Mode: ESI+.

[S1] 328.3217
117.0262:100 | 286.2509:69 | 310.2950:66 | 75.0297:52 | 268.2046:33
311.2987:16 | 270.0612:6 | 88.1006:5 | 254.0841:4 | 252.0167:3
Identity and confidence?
Best ion formula, uncertain: C20H42NO2+. Some main peaks are unassigned, so the spectrum may be mixed. RT = 1864 s

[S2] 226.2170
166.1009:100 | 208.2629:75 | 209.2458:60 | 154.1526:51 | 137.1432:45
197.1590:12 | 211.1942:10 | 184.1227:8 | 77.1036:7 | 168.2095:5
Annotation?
Best ion formula, uncertain: C14H28NO+. This scan alone may not settle the call. Some main peaks are unassigned, so the spectrum may be mixed. RT = 1865 s

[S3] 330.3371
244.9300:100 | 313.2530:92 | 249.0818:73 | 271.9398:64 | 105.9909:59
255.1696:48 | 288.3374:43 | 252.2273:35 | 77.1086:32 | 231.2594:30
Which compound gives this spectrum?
Best ion formula, uncertain: C20H44NO2+. Some main peaks are unassigned, so the spectrum may be mixed. RT = 1867 s

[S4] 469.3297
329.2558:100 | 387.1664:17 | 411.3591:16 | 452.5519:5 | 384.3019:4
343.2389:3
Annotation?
Best ion formula, uncertain: C28H46NaO4+. This scan alone may not settle the call. Some main peaks are unassigned, so the spectrum may be mixed. RT = 1870 s

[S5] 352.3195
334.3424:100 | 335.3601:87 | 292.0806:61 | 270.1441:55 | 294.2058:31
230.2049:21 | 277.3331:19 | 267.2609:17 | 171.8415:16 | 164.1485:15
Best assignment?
Best ion formula, uncertain: C20H43NNaO2+. Another ion of the same compound would help confirm this. Some main peaks are unassigned, so the spectrum may be mixed. RT = 1870 s

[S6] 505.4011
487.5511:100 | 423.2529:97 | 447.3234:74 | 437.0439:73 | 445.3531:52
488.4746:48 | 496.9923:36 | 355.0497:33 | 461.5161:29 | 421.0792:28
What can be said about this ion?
Best ion formula, uncertain: C30H53N2O4+. This scan alone may not settle the call. Some main peaks are unassigned, so the spectrum may be mixed. RT = 1871 s

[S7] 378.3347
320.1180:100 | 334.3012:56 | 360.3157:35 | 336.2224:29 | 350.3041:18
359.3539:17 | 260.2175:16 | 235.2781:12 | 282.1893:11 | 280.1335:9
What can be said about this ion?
Best ion formula, uncertain: C22H45NNaO2+. Another ion of the same compound would help confirm this. Some main peaks are unassigned, so the spectrum may be mixed. RT = 1874 s

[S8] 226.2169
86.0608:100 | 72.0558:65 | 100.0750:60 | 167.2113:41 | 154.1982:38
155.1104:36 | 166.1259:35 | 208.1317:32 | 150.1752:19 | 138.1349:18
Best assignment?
Best ion formula, uncertain: C14H28NO+. Some main peaks are unassigned, so the spectrum may be mixed. RT = 1875 s

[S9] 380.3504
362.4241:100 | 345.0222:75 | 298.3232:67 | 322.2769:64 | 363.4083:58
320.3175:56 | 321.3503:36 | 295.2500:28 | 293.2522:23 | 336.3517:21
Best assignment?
Best ion formula, uncertain: C22H47NNaO2+. Another ion of the same compound would help confirm this. RT = 1877 s

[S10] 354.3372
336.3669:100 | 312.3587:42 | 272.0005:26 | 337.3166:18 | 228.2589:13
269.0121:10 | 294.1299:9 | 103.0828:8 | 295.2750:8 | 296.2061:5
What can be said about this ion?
Best ion formula, uncertain: C22H44NO2+. Some main peaks are unassigned, so the spectrum may be mixed. RT = 1877 s

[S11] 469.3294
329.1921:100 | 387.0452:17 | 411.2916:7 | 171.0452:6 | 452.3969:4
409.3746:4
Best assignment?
Best ion formula, uncertain: C28H46NaO4+. This scan alone may not settle the call. Some main peaks are unassigned, so the spectrum may be mixed. RT = 1879 s

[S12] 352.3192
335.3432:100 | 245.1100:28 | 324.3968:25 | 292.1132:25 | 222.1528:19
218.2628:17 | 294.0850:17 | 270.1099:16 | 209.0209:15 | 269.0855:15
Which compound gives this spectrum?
Best ion formula, uncertain: C20H43NNaO2+. Another ion of the same compound would help confirm this. Some main peaks are unassigned, so the spectrum may be mixed. RT = 1879 s

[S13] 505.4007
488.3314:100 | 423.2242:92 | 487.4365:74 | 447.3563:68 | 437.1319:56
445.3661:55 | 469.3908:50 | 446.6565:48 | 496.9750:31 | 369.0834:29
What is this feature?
Best ion formula, uncertain: C30H53N2O4+. This scan alone may not settle the call. Some main peaks are unassigned, so the spectrum may be mixed. RT = 1880 s

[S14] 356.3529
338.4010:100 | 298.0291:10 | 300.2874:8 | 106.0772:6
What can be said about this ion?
Best ion formula, uncertain: C22H46NO2+. Some main peaks are unassigned, so the spectrum may be mixed. RT = 1881 s

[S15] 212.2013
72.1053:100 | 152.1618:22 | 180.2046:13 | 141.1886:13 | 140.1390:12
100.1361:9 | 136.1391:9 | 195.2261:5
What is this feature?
Best ion formula, uncertain: C13H26NO+. This scan alone may not settle the call. Some main peaks are unassigned, so the spectrum may be mixed. RT = 1882 s

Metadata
Sample origin: Homo sapiens
Mass spectrometer: LTQ Orbitrap Velos
Sample metadata: material: cells; treatment: viral protein NSP1 plasmid; time: 48 h; strain: HEK293T
Study: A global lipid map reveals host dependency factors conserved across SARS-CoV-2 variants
